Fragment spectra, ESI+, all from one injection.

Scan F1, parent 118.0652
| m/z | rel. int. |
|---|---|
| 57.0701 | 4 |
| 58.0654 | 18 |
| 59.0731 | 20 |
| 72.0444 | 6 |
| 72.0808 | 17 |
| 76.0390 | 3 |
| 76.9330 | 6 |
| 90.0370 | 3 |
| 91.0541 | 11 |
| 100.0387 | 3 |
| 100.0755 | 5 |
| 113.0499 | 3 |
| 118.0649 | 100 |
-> Composition C8H8N+; not identified further. RT = 3.0 min

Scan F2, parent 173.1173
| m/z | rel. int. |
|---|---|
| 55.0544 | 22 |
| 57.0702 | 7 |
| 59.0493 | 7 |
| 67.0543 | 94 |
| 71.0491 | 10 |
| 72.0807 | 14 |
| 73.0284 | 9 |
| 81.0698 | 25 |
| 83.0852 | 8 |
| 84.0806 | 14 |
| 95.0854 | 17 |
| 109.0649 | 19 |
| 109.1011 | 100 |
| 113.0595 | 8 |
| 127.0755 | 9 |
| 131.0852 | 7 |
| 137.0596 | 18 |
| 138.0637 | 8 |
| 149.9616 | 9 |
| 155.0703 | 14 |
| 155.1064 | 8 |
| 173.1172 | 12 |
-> Mass differences fit CH2O2 + H2O to 109.1011. Fragments with one fitting formula: 155.1064 C9H15O2+, 127.0755 C7H11O2+, 113.0595 C6H9O2+, 109.1011 C8H13+, 95.0854 C7H11+, 83.0852 C6H11+, 81.0698 C6H9+, 73.0284 C3H5O2+, 71.0491 C4H7O+, 67.0543 C5H7+, 59.0493 C3H7O+, 57.0702 C4H9+, 55.0544 C4H7+. No confident formula. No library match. RT = 2.9 min

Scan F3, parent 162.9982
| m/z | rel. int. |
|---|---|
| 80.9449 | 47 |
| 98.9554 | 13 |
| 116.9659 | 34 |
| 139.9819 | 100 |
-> Reads as inorganic or metal-containing ion. (p = 0.80). RT = 2.9 min

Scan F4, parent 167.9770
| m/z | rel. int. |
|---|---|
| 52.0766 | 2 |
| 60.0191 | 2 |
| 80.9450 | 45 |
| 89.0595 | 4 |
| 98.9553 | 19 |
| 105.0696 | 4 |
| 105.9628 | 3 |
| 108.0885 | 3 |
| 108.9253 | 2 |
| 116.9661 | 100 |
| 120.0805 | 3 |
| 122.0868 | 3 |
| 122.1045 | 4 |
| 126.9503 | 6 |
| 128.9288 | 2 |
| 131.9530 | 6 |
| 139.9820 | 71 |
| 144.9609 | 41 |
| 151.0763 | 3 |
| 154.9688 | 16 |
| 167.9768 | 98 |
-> Reads as inorganic or metal-containing ion. (p = 0.80). RT = 2.9 min

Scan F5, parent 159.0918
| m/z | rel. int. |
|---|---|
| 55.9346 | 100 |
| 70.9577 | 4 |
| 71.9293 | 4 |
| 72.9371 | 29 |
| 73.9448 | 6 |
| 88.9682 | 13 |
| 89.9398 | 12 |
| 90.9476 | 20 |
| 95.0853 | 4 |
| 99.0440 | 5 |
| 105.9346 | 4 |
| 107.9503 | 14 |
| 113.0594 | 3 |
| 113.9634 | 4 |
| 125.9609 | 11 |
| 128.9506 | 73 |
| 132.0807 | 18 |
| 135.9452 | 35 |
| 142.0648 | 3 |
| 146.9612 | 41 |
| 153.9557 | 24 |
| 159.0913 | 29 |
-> Reads as inorganic or metal-containing ion. (p = 0.80). RT = 3.0 min

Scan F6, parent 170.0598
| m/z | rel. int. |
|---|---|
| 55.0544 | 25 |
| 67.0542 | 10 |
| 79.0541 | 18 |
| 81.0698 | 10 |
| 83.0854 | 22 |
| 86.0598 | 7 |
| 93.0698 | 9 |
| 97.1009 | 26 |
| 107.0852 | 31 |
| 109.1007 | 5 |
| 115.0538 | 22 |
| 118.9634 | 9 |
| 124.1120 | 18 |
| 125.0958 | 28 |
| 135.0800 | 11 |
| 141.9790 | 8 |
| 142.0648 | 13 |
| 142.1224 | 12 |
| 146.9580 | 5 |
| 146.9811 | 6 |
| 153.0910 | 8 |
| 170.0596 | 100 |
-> Composition C11H8NO+; not identified further. This scan alone may not settle the call. RT = 3.0 min

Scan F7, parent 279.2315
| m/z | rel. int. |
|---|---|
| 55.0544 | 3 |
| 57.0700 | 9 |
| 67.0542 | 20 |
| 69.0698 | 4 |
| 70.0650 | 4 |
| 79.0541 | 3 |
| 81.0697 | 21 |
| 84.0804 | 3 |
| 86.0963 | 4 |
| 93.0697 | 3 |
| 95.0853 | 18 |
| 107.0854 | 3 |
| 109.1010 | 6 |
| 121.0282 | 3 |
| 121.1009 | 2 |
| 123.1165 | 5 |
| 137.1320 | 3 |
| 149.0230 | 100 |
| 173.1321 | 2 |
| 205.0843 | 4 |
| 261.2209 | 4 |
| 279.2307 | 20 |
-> Composition C18H31O2+; not identified further. Some main peaks are unassigned, so the spectrum may be mixed. RT = 3.0 min

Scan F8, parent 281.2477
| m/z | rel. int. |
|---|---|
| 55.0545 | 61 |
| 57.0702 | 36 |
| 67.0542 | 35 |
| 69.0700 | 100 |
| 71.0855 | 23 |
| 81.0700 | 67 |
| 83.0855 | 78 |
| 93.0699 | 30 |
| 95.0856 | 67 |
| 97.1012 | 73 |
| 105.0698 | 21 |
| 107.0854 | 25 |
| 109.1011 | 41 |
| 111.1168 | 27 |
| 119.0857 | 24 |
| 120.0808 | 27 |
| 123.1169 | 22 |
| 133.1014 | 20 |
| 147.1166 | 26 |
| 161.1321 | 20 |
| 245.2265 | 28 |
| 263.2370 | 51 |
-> Mass differences fit H2O to 263.2370, 2 H2O to 245.2265. Fragments with one fitting formula: 123.1169 C9H15+, 111.1168 C8H15+, 109.1011 C8H13+, 107.0854 C8H11+, 97.1012 C7H13+, 95.0856 C7H11+, 93.0699 C7H9+, 83.0855 C6H11+, 81.0700 C6H9+, 71.0855 C5H11+, 69.0700 C5H9+, 67.0542 C5H7+, 57.0702 C4H9+, 55.0545 C4H7+. No confident formula. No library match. RT = 3.1 min

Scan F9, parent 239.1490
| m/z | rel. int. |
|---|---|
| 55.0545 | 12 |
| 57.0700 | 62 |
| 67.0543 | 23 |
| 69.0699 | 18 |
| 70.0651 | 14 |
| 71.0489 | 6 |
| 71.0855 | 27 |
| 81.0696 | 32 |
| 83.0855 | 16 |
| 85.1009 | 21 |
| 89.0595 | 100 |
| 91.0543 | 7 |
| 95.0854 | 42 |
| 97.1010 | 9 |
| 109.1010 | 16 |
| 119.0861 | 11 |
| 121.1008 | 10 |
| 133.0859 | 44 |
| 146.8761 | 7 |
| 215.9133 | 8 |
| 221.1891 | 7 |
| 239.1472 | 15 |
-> Fragments with one fitting formula: 133.0859 C6H13O3+, 89.0595 C4H9O2+, 85.1009 C6H13+, 71.0855 C5H11+, 70.0651 C4H8N+, 57.0700 C4H9+. Possible markers: 133.0859 (polyethylene glycol unit), 89.0595 (polyethylene glycol unit). No confident formula. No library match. RT = 3.1 min

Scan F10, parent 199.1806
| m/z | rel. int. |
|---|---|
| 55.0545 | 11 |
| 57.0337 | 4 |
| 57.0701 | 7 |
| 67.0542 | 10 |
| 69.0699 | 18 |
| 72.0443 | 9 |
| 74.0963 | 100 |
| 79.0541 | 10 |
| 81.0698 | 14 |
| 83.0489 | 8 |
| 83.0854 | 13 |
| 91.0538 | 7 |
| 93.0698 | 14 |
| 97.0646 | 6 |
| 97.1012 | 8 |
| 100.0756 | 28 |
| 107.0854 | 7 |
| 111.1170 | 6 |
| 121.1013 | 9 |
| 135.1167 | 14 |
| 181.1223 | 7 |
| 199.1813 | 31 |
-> Likely formula C11H22N2O ([M+H]+, ion C11H23N2O+). This scan alone may not settle the call. (p = 0.86). RT = 3.2 min.
Possible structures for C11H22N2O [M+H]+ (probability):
  0.11 3-cyclohexyl-1,1-diethylurea, CCN(CC)C(=O)NC1CCCCC1
  0.03 3-(cyclopentylmethyl)-1,1-diethylurea, CCN(CC)C(=O)NCC1CCCC1
  0.86 other
Peak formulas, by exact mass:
  199.1813: C11H23N2O+ (precursor)
  135.1167: C10H15+
  121.1013: C9H13+
  111.1170: C8H15+
  107.0854: C8H11+
  100.0756: C5H10NO+
  97.1012: C7H13+
  97.0646: C6H9O+
  93.0698: C7H9+
  91.0538: C7H7+
  83.0854: C6H11+
  83.0489: C5H7O+
  81.0698: C6H9+
  79.0541: C6H7+
  74.0963: C4H12N+
  72.0443: C3H6NO+
  69.0699: C5H9+
  67.0542: C5H7+
  57.0701: C4H9+
  57.0337: C3H5O+
  55.0545: C4H7+

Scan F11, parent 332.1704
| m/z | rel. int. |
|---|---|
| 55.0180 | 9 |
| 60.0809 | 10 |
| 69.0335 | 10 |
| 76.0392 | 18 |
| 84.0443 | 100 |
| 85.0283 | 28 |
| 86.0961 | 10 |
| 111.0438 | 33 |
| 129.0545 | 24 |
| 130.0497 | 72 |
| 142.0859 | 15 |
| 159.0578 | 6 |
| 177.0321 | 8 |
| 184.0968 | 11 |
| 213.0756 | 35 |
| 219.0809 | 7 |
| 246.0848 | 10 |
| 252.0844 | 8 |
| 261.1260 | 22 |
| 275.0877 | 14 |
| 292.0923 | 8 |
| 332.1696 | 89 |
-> Tentative composition C15H26NO7+. This ion alone may not settle the call. (p = 0.68). RT = 2.9 min.
Peak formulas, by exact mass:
  332.1696: C15H26NO7+ (precursor)
  213.0756: C10H13O5+
  184.0968: C9H14NO3+
  142.0859: C7H12NO2+
  130.0497: C5H8NO3+
  129.0545: C6H9O3+
  111.0438: C6H7O2+
  86.0961: C5H12N+
  85.0283: C4H5O2+
  84.0443: C4H6NO+
  76.0392: C2H6NO2+
  69.0335: C4H5O+
  60.0809: C3H10N+
  55.0180: C3H3O+

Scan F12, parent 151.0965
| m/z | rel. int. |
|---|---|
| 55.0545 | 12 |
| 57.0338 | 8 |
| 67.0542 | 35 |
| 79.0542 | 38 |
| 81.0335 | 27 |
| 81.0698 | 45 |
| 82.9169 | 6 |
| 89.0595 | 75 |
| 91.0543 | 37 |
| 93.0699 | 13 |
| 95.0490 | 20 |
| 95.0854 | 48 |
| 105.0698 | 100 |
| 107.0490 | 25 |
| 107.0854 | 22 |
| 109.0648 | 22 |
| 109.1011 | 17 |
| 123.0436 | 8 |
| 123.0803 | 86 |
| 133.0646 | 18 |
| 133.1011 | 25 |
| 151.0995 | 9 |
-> Composition C6H15O4+; not identified further. Some main peaks are unassigned, so the spectrum may be mixed. RT = 2.9 min

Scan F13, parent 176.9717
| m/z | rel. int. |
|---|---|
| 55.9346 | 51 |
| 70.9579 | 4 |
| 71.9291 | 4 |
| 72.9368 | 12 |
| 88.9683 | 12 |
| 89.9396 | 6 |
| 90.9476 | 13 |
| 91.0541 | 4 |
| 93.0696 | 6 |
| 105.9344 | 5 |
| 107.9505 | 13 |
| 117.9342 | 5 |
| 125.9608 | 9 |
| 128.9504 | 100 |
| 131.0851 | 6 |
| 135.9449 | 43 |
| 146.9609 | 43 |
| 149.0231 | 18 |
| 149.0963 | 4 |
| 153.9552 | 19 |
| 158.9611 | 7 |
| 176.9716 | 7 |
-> Reads as inorganic or metal-containing ion. (p = 0.80). RT = 3.0 min

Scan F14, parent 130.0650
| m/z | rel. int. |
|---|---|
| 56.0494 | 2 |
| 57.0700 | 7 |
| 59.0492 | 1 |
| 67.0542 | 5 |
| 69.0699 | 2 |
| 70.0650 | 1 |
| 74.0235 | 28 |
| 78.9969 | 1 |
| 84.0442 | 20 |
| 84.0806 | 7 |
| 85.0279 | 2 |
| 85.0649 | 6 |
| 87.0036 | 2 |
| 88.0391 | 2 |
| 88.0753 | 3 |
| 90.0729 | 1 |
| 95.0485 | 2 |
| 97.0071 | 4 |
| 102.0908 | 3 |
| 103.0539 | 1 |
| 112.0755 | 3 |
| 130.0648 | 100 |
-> Tentative composition C9H8N+. Possibly formed in the source. RT = 3.0 min

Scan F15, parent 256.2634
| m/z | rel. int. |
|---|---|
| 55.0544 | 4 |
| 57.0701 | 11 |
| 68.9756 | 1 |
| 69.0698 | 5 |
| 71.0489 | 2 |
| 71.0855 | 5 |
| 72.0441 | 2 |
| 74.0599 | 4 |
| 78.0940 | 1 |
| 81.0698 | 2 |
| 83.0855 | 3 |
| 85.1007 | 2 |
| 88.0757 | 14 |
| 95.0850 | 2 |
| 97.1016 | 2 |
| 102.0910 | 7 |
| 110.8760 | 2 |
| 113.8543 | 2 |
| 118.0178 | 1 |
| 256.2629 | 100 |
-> Likely Palmitamide, CCCCCCCCCCCCCCCC(N)=O or a close isomer (C16H33NO, [M+H]+). (p = 0.85). RT = 2.8 min.
Possible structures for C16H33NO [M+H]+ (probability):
  0.85 Palmitamide, CCCCCCCCCCCCCCCC(N)=O
  0.15 other
Peak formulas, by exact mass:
  256.2629: C16H34NO+ (precursor)
  102.0910: C5H12NO+
  97.1016: C7H13+
  95.0850: C7H11+
  88.0757: C4H10NO+
  85.1007: C6H13+
  83.0855: C6H11+
  81.0698: C6H9+
  74.0599: C3H8NO+
  72.0441: C3H6NO+
  71.0855: C5H11+
  71.0489: C4H7O+
  69.0698: C5H9+
  57.0701: C4H9+
  55.0544: C4H7+

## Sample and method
Sample origin: Mus musculus
MS platform: Q Exactive
Project: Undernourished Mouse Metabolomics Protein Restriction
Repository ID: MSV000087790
